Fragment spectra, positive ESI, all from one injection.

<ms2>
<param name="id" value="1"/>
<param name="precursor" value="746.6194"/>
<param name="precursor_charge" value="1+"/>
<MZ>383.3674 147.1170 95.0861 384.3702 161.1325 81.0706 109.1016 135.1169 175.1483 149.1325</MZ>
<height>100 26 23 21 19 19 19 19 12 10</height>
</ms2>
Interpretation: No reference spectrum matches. No formula scored well. By mass alone: 147.1170 C11H15+, 135.1169 C10H15+, 109.1016 C8H13+, 95.0861 C7H11+, 81.0706 C6H9+. tR 981 s.

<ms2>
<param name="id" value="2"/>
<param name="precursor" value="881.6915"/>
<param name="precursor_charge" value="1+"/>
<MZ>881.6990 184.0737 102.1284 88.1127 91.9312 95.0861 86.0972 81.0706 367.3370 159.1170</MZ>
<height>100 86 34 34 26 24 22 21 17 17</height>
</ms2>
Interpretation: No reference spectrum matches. No formula scored well. By mass alone: 102.1284 C6H16N+, 95.0861 C7H11+, 88.1127 C5H14N+, 86.0972 C5H12N+, 81.0706 C6H9+. tR 981 s.

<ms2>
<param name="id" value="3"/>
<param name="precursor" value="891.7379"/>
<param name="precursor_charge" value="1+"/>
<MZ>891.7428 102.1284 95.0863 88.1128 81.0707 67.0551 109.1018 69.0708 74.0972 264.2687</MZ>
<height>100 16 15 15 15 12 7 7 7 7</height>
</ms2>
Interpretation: Ion formula C56H100NaO6+; adduct and structure open. tR 982 s.

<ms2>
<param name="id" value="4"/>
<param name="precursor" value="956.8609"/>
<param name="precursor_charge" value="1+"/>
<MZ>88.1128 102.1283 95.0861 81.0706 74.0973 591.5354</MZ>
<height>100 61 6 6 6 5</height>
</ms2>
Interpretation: Ion formula probably C61H114NO6+. This scan alone may not settle the call. tR 982 s.

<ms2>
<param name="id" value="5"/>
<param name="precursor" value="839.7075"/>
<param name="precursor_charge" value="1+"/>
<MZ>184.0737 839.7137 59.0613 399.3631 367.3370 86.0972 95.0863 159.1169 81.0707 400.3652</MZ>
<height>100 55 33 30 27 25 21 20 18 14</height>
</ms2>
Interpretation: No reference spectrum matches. No formula scored well. By mass alone: 95.0863 C7H11+, 86.0972 C5H12N+, 81.0707 C6H9+, 59.0613 C2H7N2+. tR 983 s.

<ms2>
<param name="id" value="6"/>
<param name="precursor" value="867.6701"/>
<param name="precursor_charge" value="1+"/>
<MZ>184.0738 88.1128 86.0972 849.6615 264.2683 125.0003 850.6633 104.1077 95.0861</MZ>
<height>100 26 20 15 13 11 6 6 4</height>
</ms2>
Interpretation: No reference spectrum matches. No formula scored well. Mass differences fit H2O to 849.6615. By mass alone: 104.1077 C5H14NO+, 88.1128 C5H14N+, 86.0972 C5H12N+. tR 983 s.

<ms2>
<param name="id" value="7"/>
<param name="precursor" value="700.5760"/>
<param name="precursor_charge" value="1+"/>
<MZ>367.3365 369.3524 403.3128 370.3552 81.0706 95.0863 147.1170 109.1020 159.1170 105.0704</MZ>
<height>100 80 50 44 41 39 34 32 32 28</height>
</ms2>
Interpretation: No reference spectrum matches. No formula scored well. By mass alone: 159.1170 C12H15+, 147.1170 C11H15+, 109.1020 C8H13+, 95.0863 C7H11+, 81.0706 C6H9+. tR 984 s.

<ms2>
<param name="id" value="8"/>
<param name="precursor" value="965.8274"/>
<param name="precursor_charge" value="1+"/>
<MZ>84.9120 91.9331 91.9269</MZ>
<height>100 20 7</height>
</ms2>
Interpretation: Ion formula probably C61H109N2O6+. This ion alone may not settle the call. Much of the strong signal is not assigned to this ion. tR 984 s.

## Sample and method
Organism or sample type: Homo sapiens
Instrument: Q-Exactive
Preparation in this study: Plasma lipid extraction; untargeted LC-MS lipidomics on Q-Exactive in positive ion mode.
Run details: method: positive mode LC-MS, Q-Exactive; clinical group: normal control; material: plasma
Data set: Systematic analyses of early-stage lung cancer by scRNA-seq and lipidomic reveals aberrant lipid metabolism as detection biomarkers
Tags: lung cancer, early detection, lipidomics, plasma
